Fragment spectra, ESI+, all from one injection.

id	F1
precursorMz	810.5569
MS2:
133.086	100 (C6H13O3+)
291.232	78 (C19H31O2+)
247.206	44 (C17H27O+)
177.112	32 (C8H17O4+)
131.070	14 (C6H11O3+)
165.091	14 (C10H13O2+)
273.221	12 (C19H29O+)
147.081	11 (C10H11O+)
175.097	10 (C8H15O4+)
121.065	9 (C8H9O+)
810.557	7 (precursor)
209.117	7 (C12H17O3+)
335.258	7 (C21H35O3+)
191.107	6 (C12H15O2+)
149.096	6 (C10H13O+)
193.122	5 (C12H17O2+)
317.247	5 (C21H33O2+)
221.139	5 (C10H21O5+)
289.252	5 (C20H33O+)
211.133	5 (C12H19O3+)
167.107	3
235.133	3
Annotation: Tentatively CCCCCCCCCc1ccc(OCCOCCOCCOCCOCCOCCOCCOCCOCCOCCOCCOCCOCCO)cc1 or a related isomer (C41H76O14, [M+NH4]+). Estimated probability 0.53. Elutes at 14.8 min.
Candidates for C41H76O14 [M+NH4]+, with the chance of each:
- CCCCCCCCCc1ccc(OCCOCCOCCOCCOCCOCCOCCOCCOCCOCCOCCOCCOCCO)cc1 0.38
- CCC(C)CCC(CC)c1ccc(OCCOCCOCCOCCOCCOCCOCCOCCOCCOCCOCCOCCOCCO)cc1 0.06
- CCCCCCC(C)(C)c1ccc(OCCOCCOCCOCCOCCOCCOCCOCCOCCOCCOCCOCCOCCO)cc1 0.05
- CCCCCC(C)(CC)c1ccc(OCCOCCOCCOCCOCCOCCOCCOCCOCCOCCOCCOCCOCCO)cc1 0.04
- not listed 0.47

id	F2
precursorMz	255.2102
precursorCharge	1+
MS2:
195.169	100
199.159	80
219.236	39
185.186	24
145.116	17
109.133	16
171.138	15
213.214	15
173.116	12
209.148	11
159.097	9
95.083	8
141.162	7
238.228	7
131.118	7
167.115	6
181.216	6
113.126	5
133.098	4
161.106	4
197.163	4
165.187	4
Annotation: No formula scored well. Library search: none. Elutes at 15.3 min.

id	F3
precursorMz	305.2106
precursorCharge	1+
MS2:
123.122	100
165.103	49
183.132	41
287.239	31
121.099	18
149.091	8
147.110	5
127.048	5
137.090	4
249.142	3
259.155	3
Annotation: Composition C19H29O3+; not identified further. This scan alone may not settle the call. Much of the strong signal is not assigned to this ion. Elutes at 14.9 min.

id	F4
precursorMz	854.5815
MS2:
133.086	100 (C6H13O3+)
247.206	98 (C17H27O+)
291.232	80 (C19H31O2+)
121.065	24 (C8H9O+)
147.080	23 (C10H11O+)
177.112	19 (C8H17O4+)
165.091	17 (C10H13O2+)
149.096	13 (C10H13O+)
131.070	9 (C6H11O3+)
273.221	8 (C19H29O+)
163.112	8 (C11H15O+)
135.080	6 (C9H11O+)
193.122	5 (C12H17O2+)
209.117	5 (C12H17O3+)
191.106	5 (C12H15O2+)
289.252	5 (C20H33O+)
175.096	5 (C8H15O4+)
117.091	4 (C6H13O2+)
167.107	3
Annotation: Tentatively CCCCCCCCCc1ccc(OCCOCCOCCOCCOCCOCCOCCOCCOCCOCCOCCOCCOCCOCCO)cc1 or a related isomer (C43H80O15, [M+NH4]+). Estimated probability 0.52. Elutes at 14.7 min.
Candidates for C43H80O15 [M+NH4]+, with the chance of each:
- CCCCCCCCCc1ccc(OCCOCCOCCOCCOCCOCCOCCOCCOCCOCCOCCOCCOCCOCCO)cc1 0.23
- CCC(C)CCC(CC)c1ccc(OCCOCCOCCOCCOCCOCCOCCOCCOCCOCCOCCOCCOCCOCCO)cc1 0.04
- CCCCCCC(C)(C)c1ccc(OCCOCCOCCOCCOCCOCCOCCOCCOCCOCCOCCOCCOCCOCCO)cc1 0.03
- not listed 0.70

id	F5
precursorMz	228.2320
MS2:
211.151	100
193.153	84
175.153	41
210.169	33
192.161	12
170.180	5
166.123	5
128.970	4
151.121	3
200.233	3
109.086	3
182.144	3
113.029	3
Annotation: Composition C14H30NO+; not identified further. This scan alone may not settle the call. Much of the strong signal is not assigned to this ion. Elutes at 16.2 min.

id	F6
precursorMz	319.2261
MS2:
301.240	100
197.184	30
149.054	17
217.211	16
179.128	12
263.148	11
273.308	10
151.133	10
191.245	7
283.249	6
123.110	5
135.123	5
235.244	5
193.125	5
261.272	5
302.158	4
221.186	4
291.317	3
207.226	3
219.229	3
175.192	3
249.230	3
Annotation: Ion formula probably C20H31O3+. Much of the strong signal is not assigned to this ion. Elutes at 15.7 min.

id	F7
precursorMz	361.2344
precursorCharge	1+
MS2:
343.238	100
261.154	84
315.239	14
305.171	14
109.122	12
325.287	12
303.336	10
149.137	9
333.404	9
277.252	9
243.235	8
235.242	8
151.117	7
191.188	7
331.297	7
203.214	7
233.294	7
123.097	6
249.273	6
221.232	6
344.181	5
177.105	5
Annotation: Ion formula probably C20H34NaO4+. Another ion of the same compound would help confirm this. Much of the strong signal is not assigned to this ion. Elutes at 14.9 min.

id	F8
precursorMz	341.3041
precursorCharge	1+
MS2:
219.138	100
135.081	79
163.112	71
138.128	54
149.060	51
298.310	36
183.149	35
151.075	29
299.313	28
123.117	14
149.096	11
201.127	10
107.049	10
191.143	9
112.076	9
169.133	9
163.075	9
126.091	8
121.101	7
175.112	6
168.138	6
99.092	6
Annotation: Ion formula probably C21H41O3+. Another ion of the same compound would help confirm this. Elutes at 16.0 min.

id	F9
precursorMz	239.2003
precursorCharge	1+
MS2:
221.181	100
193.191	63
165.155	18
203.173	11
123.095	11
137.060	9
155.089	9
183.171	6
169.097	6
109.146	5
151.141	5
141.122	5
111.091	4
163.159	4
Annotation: Ion formula probably C15H27O2+. This scan alone may not settle the call. Much of the strong signal is not assigned to this ion. Elutes at 15.6 min.

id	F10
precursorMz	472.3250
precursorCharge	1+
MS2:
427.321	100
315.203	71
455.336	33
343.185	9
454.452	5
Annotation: Ion formula probably C25H46NO7+. This scan alone may not settle the call. Much of the strong signal is not assigned to this ion. Elutes at 15.8 min.

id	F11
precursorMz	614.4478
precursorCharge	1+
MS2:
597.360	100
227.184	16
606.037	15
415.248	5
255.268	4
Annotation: Composition C30H64NO11+; not identified further. This scan alone may not settle the call. Much of the strong signal is not assigned to this ion. Elutes at 15.2 min.

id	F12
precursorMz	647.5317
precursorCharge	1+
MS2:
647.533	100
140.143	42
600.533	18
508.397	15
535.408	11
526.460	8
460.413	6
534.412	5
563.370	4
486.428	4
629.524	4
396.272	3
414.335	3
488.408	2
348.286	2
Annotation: Low-mass fragments fit 140.143 C9H18N+. Tentative formulas, best first: C37H72N2NaO5+ (score 0.25, explains 93%). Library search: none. Elutes at 16.1 min.

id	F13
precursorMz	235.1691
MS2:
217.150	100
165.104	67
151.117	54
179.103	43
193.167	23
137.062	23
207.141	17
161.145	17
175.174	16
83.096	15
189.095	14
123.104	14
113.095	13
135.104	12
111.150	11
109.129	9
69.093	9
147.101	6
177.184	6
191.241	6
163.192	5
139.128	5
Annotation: Composition C15H23O2+; not identified further. This scan alone may not settle the call. Much of the strong signal is not assigned to this ion. Elutes at 15.9 min.

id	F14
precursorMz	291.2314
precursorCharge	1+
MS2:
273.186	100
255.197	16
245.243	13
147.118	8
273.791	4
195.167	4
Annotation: Composition C19H31O2+; not identified further. This scan alone may not settle the call. Much of the strong signal is not assigned to this ion. Elutes at 15.4 min.

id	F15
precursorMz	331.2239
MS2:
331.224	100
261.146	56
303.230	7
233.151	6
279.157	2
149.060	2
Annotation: Mass differences fit CO to 303.230. Tentative formulas, best first: C19H32NaO3+ (score 0.43, explains 83%). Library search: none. Elutes at 15.6 min.

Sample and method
Organism or sample type: Homo sapiens
Mass spectrometer: LTQ Orbitrap Velos
Sample metadata: method: lipidomics, positive mode, HSS T3 column, LTQ Orbitrap Velos; treatment: icMERS-CoV infection; material: primary human microvascular endothelial cells; extract: MPLEx chloroform phase (lipids); time: 24 h
Study: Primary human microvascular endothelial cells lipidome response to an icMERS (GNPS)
